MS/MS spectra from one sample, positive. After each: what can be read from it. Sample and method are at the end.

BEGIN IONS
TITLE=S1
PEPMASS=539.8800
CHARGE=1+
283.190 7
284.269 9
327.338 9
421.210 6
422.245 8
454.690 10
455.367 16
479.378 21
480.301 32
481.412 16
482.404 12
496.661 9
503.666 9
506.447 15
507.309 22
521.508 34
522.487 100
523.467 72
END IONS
Likely inorganic or metal-containing ion. This scan alone may not settle the call. Confidence 0.78. tR 5136 s.

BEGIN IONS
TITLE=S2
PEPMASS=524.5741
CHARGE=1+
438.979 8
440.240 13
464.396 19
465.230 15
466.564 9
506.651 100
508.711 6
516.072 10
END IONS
Ion formula probably C35H74NO+. This scan alone may not settle the call. tR 5173 s.

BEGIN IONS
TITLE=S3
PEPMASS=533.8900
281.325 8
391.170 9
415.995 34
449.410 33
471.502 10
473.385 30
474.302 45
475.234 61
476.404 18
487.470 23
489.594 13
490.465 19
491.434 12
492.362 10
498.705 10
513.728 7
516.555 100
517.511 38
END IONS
Likely inorganic or metal-containing ion. This scan alone may not settle the call. Confidence 0.78. tR 5299 s.

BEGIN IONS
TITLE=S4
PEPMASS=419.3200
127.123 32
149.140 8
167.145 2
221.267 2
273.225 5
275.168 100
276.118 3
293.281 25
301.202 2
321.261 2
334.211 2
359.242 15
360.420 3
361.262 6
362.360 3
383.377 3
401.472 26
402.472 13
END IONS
Low-mass fragments fit 149.140 C5H17N4O+, 127.123 C7H15N2+. tR 5330 s.

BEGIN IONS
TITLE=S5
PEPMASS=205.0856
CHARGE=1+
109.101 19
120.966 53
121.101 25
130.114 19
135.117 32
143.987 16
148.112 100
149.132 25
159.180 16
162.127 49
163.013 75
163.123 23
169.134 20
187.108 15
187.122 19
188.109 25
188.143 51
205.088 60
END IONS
Unknown. tR 5367 s.

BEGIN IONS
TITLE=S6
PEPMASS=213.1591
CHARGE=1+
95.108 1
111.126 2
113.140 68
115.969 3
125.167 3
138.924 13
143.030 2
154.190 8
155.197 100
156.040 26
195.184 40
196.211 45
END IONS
Ion formula probably C11H21N2O2+. Much of the strong signal is not assigned to this ion. tR 5400 s.

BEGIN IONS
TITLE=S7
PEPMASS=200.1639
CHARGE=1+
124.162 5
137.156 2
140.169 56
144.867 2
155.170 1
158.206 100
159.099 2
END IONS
Ion formula probably C11H22NO2+. Much of the strong signal is not assigned to this ion. tR 5404 s.

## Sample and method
Source: Homo sapiens
Instrument: LTQ Orbitrap Velos
Treatment: mock infection
Method: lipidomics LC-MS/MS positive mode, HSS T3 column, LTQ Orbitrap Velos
Material: primary human airway epithelial cells
Time: 48 h
Dataset: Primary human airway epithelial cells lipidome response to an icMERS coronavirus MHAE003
